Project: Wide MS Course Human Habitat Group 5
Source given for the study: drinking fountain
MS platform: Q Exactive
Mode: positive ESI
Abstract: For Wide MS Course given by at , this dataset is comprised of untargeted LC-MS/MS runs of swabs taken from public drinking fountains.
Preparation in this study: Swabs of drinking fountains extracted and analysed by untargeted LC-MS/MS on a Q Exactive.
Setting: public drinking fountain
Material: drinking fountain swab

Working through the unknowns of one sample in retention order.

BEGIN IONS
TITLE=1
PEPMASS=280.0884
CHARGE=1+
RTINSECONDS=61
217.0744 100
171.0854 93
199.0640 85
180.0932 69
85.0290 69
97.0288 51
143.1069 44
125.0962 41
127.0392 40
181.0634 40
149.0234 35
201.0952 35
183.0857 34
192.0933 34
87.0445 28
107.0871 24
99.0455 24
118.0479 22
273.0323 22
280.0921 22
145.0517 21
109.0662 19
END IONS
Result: Unknown.

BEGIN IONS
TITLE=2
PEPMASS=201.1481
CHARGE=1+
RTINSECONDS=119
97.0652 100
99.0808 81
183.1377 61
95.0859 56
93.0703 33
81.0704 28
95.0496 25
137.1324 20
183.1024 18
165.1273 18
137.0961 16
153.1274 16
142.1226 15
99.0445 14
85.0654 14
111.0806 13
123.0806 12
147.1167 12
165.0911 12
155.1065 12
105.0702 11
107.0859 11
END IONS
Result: Mass differences fit H2O to 183.1377, 2 H2O to 165.1273, 3 H2O to 147.1167, CH2O2 + H2O to 137.1324. Low-mass fragments fit 153.1274 C10H17O+, 142.1226 C8H16NO+, 137.1324 C10H17+, 99.0808 C6H11O+, 99.0445 C5H7O2+, 97.0652 C6H9O+, 95.0859 C7H11+, 81.0704 C6H9+.

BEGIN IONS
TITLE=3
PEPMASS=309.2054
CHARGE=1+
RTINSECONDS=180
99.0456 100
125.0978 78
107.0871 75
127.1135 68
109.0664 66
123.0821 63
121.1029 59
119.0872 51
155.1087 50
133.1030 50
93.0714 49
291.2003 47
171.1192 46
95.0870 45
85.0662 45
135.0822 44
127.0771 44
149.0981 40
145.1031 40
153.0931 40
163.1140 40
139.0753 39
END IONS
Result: The ion is C18H29O4+. This scan alone may not settle the call. Much of the strong signal is not assigned to this ion.

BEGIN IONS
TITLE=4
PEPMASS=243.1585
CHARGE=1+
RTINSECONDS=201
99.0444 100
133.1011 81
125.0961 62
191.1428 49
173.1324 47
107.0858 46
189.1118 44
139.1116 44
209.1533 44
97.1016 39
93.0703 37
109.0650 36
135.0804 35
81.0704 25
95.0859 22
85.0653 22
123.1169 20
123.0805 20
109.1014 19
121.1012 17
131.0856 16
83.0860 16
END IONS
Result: Fragment formulas: 107.0858 C8H11+, 99.0444 C5H7O2+. Likely formula C13H22O4 ([M+H]+, ion C13H23O4+). (p = 0.78).
Possible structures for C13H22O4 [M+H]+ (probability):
- 9-hydroxy-8-oxo-3-methyldodecan-4-olide, CCCC(O)C(=O)CCCC1OC(=O)CC1C, p=5%
- CCCC1OC(=O)C(C)C2CCC(O2)C1(C)O (in silico), p=4%
- Spicifernin B, CCC(C)C(=O)CC(COC=O)C(C)C(C)=O, p=3%
- not listed, p=88%

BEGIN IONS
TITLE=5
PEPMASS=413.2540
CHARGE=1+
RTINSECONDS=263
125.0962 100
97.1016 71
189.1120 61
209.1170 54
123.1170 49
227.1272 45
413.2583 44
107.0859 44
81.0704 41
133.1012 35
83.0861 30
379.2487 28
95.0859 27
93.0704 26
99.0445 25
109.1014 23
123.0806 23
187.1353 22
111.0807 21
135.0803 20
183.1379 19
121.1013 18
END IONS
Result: Fragments: 209.1170 C12H17O3+, 189.1120 C9H17O4+, 123.1170 C9H15+, 97.1016 C7H13+. Tentative composition C22H37O7+. (p = 0.64)

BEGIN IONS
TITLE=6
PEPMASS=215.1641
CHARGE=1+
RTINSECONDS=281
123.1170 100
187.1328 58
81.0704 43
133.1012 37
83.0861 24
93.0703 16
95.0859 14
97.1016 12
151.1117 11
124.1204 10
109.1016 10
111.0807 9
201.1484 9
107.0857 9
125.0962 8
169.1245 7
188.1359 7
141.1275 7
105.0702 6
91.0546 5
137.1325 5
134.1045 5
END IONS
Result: Fragments: 187.1328 C10H19O3+, 123.1170 C9H15+, 81.0704 C6H9+. [M+H]+ of C12H22O3; a weak lead is ethyl 9-oxodecanoate, CCOC(=O)CCCCCCCC(C)=O or something close to it. Class: Fatty Acyls. (p = 0.51).
Possible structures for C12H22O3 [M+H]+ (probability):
- ethyl 9-oxodecanoate, CCOC(=O)CCCCCCCC(C)=O, p=43%
- not listed, p=57%

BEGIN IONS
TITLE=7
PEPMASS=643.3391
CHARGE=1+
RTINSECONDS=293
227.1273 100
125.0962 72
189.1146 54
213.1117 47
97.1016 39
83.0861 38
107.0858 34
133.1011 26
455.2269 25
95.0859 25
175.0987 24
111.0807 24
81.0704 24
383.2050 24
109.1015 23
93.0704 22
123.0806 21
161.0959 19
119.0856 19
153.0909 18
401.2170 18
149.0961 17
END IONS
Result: Low-mass fragments fit 111.0807 C7H11O+, 109.1015 C8H13+, 107.0858 C8H11+, 97.1016 C7H13+, 95.0859 C7H11+, 93.0704 C7H9+, 83.0861 C6H11+, 81.0704 C6H9+.

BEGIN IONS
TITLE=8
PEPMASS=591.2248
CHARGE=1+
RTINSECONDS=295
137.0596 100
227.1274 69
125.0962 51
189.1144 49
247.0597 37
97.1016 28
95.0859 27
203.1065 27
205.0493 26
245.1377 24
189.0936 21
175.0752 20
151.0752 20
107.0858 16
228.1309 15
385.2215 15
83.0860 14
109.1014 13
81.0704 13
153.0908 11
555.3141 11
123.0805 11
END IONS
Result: Tentative formulas, best first: C21H39N2O17+ 0.27. Low-mass fragments fit 109.1014 C8H13+, 107.0858 C8H11+, 97.1016 C7H13+, 95.0859 C7H11+, 83.0860 C6H11+, 81.0704 C6H9+.
